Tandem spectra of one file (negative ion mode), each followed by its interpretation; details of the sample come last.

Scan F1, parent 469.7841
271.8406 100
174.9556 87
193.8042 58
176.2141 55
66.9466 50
Likely inorganic or metal-containing ion. RT 13.2 min. CE 30.

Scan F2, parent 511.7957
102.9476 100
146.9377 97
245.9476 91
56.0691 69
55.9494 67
Likely inorganic or metal-containing ion. RT 13.2 min. CE 30.

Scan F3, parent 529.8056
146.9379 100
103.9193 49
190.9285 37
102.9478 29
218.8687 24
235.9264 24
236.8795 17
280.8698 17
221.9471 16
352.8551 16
Likely inorganic or metal-containing ion. RT 13.4 min. CE 30.

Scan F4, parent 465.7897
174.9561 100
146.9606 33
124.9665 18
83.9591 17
Likely inorganic or metal-containing ion. RT 13.4 min. CE 30.

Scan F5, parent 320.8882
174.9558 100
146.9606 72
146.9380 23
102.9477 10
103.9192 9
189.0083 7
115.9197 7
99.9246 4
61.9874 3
Likely inorganic or metal-containing ion. RT 13.4 min. CE 30.

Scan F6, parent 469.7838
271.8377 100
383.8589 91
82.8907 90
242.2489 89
Likely inorganic or metal-containing ion. RT 13.6 min. CE 30.

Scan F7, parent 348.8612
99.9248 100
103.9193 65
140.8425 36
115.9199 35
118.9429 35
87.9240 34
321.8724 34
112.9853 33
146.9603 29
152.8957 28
Likely inorganic or metal-containing ion. RT 13.6 min. CE 30.

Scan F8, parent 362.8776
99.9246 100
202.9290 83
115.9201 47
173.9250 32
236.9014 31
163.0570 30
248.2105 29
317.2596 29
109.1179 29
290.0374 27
Likely inorganic or metal-containing ion. RT 13.6 min. CE 30.

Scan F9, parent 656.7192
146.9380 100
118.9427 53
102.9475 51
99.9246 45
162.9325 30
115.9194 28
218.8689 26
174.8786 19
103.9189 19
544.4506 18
Likely inorganic or metal-containing ion. RT 13.7 min. CE 30.

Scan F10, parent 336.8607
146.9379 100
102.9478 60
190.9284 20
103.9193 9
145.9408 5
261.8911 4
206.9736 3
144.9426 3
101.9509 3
Likely inorganic or metal-containing ion. RT 13.8 min. CE 30.

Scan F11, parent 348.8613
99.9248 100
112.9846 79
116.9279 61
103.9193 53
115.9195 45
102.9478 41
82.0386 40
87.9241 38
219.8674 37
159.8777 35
Likely inorganic or metal-containing ion. RT 14.3 min. CE 30.

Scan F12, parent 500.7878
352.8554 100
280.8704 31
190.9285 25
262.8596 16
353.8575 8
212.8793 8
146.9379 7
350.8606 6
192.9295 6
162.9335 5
Likely inorganic or metal-containing ion. RT 14.3 min. CE 30.

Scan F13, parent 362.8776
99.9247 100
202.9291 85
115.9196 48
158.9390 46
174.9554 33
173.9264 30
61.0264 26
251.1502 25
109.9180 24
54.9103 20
Likely inorganic or metal-containing ion. RT 14.3 min. CE 30.

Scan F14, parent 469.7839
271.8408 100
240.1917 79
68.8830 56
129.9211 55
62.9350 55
Likely inorganic or metal-containing ion. RT 14.4 min. CE 30.

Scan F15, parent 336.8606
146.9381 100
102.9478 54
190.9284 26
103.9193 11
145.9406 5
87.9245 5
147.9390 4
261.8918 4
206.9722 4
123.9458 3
Likely inorganic or metal-containing ion. RT 14.4 min. CE 30.

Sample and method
Source given for the study: Reticulitermes speratus
Instrument: Q Exactive
Run details: organism: Reticulitermes speratus; tissue: King food; isolate: KF_MT548
Accession: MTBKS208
